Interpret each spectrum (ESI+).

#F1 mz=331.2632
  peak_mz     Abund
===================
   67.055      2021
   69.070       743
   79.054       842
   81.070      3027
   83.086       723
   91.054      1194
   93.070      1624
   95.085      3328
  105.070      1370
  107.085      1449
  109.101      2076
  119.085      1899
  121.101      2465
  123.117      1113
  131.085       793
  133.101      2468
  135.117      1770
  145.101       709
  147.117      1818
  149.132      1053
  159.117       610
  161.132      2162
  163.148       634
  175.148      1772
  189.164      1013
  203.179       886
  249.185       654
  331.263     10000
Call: A weak lead: FA 22:4;O, C22H36O3, [M+H-H2O]+. Confidence 0.84. It comes off at 8.5 min.
Peaks:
67.055 C5H7+
69.070 C5H9+
79.054 C6H7+
81.070 C6H9+
83.086 C6H11+
91.054 C7H7+
93.070 C7H9+
95.085 C7H11+
105.070 C8H9+
107.085 C8H11+
109.101 C8H13+
119.085 C9H11+
121.101 C9H13+
123.117 C9H15+
131.085 C10H11+
133.101 C10H13+ loss of C12H22O2
135.117 C10H15+ loss of C12H20O2
145.101 C11H13+ loss of C11H22O2
147.117 C11H15+ loss of C11H20O2
149.132 C11H17+ loss of C11H18O2
159.117 C12H15+ loss of C10H20O2
161.132 C12H17+ loss of C10H18O2
163.148 C12H19+ loss of C10H16O2
175.148 C13H19+ loss of C9H16O2
189.164 C14H21+ loss of C8H14O2
203.179 C15H23+ loss of C7H12O2
249.185 C16H25O2+ loss of C6H10
331.263 C22H35O2+ (precursor)

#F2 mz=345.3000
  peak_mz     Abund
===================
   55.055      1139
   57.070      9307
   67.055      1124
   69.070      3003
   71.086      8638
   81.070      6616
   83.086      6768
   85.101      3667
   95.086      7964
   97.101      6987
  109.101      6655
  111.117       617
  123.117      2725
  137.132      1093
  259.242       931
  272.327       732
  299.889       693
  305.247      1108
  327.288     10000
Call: Likely the lipid MG 17:0 (C20H40O4, [M+H]+). Confidence 0.77. It comes off at 8.5 min.
Peaks:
55.055 C4H7+
57.070 C4H9+
67.055 C5H7+
69.070 C5H9+
71.086 C5H11+
81.070 C6H9+
83.086 C6H11+
85.101 C6H13+
95.086 C7H11+
97.101 C7H13+
109.101 C8H13+
111.117 C8H15+
123.117 C9H15+
137.132 C10H17+
259.242 C19H31+ loss of CH10O4
327.288 C20H39O3+ loss of H2O

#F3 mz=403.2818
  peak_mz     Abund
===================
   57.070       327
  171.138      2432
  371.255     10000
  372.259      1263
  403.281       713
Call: Precursor loses CH4O to 371.255. By mass alone: 171.138 C10H19O2+. Candidate ion formulas, none certain: C23H40NaO4+, score 0.10. It comes off at 8.5 min.

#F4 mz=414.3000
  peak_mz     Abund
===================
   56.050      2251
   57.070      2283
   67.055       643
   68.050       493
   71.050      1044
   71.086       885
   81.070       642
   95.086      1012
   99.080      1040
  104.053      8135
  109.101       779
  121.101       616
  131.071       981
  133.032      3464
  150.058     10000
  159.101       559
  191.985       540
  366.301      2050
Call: By mass alone: 131.071 C6H11O3+, 121.101 C9H13+, 109.101 C8H13+, 99.080 C6H11O+, 95.086 C7H11+, 81.070 C6H9+, 71.086 C5H11+, 71.050 C4H7O+, 67.055 C5H7+, 57.070 C4H9+, 56.050 C3H6N+. It comes off at 8.6 min.

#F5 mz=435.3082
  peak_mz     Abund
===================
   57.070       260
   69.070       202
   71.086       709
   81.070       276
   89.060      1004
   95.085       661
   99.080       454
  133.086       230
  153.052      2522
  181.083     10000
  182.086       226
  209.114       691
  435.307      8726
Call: By mass alone: 95.085 C7H11+, 89.060 C4H9O2+, 71.086 C5H11+. Candidate ion formulas, none certain: C24H44NaO5+, score 0.15. It comes off at 8.5 min.

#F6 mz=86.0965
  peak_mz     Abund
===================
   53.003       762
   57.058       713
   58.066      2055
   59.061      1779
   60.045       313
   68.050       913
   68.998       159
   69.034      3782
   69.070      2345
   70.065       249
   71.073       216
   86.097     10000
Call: C5H12N+; most likely C5H11N as [M+H]+. No structure assigned. It comes off at 8.6 min.

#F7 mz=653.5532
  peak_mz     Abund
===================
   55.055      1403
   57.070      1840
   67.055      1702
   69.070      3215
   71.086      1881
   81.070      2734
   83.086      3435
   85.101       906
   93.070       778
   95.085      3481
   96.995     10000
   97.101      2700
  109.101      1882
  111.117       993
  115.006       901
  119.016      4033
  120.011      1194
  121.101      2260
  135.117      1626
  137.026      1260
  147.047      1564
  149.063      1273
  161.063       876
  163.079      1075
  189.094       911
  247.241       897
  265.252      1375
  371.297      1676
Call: By mass alone: 135.117 C10H15+, 121.101 C9H13+, 111.117 C8H15+, 109.101 C8H13+, 97.101 C7H13+, 95.085 C7H11+, 93.070 C7H9+, 85.101 C6H13+, 83.086 C6H11+, 81.070 C6H9+, 71.086 C5H11+, 69.070 C5H9+, 67.055 C5H7+, 57.070 C4H9+, 55.055 C4H7+. It comes off at 8.5 min.

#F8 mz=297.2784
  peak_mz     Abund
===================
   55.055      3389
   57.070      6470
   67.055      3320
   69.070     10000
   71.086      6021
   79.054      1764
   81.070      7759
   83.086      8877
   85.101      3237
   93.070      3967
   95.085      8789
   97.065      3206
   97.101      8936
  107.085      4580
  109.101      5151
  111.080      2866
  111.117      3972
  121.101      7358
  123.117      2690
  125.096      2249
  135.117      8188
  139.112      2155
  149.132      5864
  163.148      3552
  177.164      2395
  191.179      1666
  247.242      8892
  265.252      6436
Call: A weak lead: FA 18:1 methyl ester, C19H36O2, [M+H]+. Confidence 0.65. It comes off at 8.5 min.
Peaks:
55.055 C4H7+
57.070 C4H9+
67.055 C5H7+
69.070 C5H9+
71.086 C5H11+
79.054 C6H7+
81.070 C6H9+
83.086 C6H11+
85.101 C6H13+
93.070 C7H9+
95.085 C7H11+
97.065 C6H9O+
97.101 C7H13+
107.085 C8H11+ loss of C11H26O2
109.101 C8H13+ loss of C11H24O2
111.080 C7H11O+ loss of C12H26O
111.117 C8H15+ loss of C11H22O2
121.101 C9H13+ loss of C10H24O2
123.117 C9H15+ loss of C10H22O2
125.096 C8H13O+ loss of C11H24O
135.117 C10H15+ loss of C9H22O2
139.112 C9H15O+ loss of C10H22O
149.132 C11H17+ loss of C8H20O2
163.148 C12H19+ loss of C7H18O2
247.242 C18H31+ loss of CH6O2
265.252 C18H33O+ loss of CH4O

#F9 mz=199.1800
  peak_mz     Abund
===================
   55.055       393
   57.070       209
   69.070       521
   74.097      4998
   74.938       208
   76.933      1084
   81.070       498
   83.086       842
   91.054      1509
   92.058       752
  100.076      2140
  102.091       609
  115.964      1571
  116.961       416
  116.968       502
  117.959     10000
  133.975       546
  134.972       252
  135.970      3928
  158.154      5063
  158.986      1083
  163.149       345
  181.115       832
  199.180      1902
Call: Tentative composition C11H23N2O+. Some main peaks are unassigned, so the spectrum may be mixed. It comes off at 8.6 min.

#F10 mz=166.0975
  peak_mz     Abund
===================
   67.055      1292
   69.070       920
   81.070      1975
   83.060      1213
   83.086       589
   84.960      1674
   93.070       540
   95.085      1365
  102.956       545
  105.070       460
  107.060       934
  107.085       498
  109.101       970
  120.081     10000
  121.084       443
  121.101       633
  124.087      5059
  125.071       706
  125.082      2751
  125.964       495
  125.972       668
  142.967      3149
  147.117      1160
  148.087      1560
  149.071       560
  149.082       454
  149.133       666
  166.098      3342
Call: Ion formula C8H12N3O+; adduct and structure open. This scan alone may not settle the call. It comes off at 8.5 min.

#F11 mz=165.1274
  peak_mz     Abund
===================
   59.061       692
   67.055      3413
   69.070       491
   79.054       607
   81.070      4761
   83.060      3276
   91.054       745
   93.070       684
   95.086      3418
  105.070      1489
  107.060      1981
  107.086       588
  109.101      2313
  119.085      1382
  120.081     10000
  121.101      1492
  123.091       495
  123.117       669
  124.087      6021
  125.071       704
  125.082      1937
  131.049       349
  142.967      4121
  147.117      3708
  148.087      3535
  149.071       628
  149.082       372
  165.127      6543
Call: Precursor loses H2O to 147.117, C2H6O to 119.085. By mass alone: 147.117 C11H15+, 124.087 C6H10N3+, 123.117 C9H15+, 121.101 C9H13+, 120.081 C8H10N+, 119.085 C9H11+, 109.101 C8H13+, 107.086 C8H11+, 107.060 C6H7N2+, 105.070 C8H9+, 95.086 C7H11+, 93.070 C7H9+, 91.054 C7H7+, 81.070 C6H9+, 79.054 C6H7+, 67.055 C5H7+. Often a marker: 120.081 (phenylalanine immonium); isomers are possible. It comes off at 8.5 min.

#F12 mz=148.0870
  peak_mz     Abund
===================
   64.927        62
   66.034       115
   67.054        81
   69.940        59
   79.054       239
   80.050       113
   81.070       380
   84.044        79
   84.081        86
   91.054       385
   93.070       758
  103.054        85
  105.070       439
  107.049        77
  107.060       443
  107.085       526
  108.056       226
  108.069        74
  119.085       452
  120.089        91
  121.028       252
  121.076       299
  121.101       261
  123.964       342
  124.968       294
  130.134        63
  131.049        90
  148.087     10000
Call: Ion formula C8H10N3+; adduct and structure open. It comes off at 8.6 min.

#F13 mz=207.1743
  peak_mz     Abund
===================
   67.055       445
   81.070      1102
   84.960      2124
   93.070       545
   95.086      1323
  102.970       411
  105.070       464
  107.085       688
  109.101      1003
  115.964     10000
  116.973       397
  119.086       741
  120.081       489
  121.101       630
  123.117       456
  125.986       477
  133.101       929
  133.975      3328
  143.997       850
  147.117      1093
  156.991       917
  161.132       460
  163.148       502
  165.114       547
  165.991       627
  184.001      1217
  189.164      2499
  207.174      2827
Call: C14H23O+; most likely C14H22O as [M+H]+. No structure assigned. Some main peaks are unassigned, so the spectrum may be mixed. It comes off at 8.4 min.

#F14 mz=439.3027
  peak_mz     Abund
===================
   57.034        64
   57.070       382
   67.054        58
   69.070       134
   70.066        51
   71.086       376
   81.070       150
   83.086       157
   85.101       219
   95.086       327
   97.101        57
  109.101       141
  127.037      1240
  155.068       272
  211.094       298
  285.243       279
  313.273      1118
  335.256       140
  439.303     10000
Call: Tentative composition C23H44NaO6+. It comes off at 8.5 min.
Peaks:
57.034 C3H5O+
57.070 C4H9+
67.054 C5H7+
69.070 C5H9+
71.086 C5H11+
81.070 C6H9+
83.086 C6H11+
85.101 C6H13+
95.086 C7H11+
97.101 C7H13+
109.101 C8H13+
127.037 C4H8NaO3+
155.068 C6H12NaO3+
211.094 C9H16NaO4+
285.243 C17H33O3+ loss of C6H11NaO3
313.273 C19H37O3+ loss of C4H7NaO3
335.256 C19H36NaO3+ loss of C4H8O3
439.303 C23H44NaO6+ (precursor)

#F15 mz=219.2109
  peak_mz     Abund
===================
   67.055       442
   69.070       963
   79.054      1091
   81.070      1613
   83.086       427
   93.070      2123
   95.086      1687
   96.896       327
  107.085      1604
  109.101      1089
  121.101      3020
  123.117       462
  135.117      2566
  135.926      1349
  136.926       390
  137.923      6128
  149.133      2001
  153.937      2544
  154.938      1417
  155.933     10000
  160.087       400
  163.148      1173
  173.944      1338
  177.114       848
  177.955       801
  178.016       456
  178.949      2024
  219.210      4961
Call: Ion formula C16H27+; adduct and structure open. Some main peaks are unassigned, so the spectrum may be mixed. It comes off at 8.5 min.

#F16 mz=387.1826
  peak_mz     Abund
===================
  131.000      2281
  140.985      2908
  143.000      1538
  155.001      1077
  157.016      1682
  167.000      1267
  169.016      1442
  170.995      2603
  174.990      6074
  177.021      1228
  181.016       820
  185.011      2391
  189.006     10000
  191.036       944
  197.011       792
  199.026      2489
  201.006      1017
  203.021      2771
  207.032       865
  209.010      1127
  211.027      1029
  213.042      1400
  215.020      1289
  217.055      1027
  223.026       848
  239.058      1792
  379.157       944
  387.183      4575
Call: Reads as metal adduct ion. Confidence 0.83. It comes off at 8.5 min.

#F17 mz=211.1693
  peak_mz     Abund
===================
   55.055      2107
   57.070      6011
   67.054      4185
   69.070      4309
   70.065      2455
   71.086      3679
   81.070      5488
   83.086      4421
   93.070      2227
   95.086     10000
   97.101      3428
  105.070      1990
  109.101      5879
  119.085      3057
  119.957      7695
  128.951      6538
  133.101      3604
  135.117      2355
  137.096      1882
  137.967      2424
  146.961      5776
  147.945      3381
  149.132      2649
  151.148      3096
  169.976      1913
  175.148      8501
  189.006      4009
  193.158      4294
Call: Precursor loses H2O to 193.158, 2 H2O to 175.148, C2H4O2 to 151.148. By mass alone: 151.148 C11H19+, 149.132 C11H17+, 137.096 C9H13O+, 135.117 C10H15+, 109.101 C8H13+, 97.101 C7H13+, 95.086 C7H11+, 93.070 C7H9+, 83.086 C6H11+, 81.070 C6H9+, 71.086 C5H11+, 69.070 C5H9+, 67.054 C5H7+, 57.070 C4H9+, 55.055 C4H7+. It comes off at 8.5 min.

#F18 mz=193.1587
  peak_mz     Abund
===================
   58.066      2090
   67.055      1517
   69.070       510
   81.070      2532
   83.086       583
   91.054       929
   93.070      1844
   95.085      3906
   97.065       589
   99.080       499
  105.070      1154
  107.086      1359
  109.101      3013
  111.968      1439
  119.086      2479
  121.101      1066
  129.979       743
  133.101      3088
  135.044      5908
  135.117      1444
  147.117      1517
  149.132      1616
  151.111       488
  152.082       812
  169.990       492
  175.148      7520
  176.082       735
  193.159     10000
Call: C13H21O+; most likely C13H20O as [M+H]+. No structure assigned. Confidence 0.80. It comes off at 8.4 min.
Peaks:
67.055 C5H7+ loss of C8H14O
69.070 C5H9+ loss of C8H12O
81.070 C6H9+ loss of C7H12O
83.086 C6H11+ loss of C7H10O
91.054 C7H7+ loss of C6H14O
93.070 C7H9+ loss of C6H12O
95.085 C7H11+ loss of C6H10O
97.065 C6H9O+ loss of C7H12
99.080 C6H11O+ loss of C7H10
105.070 C8H9+ loss of C5H12O
107.086 C8H11+ loss of C5H10O
109.101 C8H13+ loss of C5H8O
119.086 C9H11+ loss of C4H10O
121.101 C9H13+ loss of C4H8O
133.101 C10H13+ loss of C3H8O
135.117 C10H15+ loss of C3H6O
147.117 C11H15+ loss of C2H6O
149.132 C11H17+ loss of C2H4O
151.111 C10H15O+ loss of C3H6
175.148 C13H19+ loss of H2O
193.159 C13H21O+ (precursor)

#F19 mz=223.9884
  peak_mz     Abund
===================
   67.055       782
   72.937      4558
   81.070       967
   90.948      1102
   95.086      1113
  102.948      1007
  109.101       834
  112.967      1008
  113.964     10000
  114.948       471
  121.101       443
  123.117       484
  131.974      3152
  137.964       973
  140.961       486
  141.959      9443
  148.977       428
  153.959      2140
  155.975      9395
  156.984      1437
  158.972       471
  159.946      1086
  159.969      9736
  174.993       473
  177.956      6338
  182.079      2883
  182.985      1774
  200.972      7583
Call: Reads as inorganic or metal-containing ion. Confidence 0.80. It comes off at 8.6 min.

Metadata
Organism or sample type: Escherichia coli
Mass spectrometer: Q Exactive
Preparation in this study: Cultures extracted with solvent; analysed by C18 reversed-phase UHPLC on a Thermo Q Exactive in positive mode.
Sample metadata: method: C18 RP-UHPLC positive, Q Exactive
Data set: cheese cultures - Jan 2018
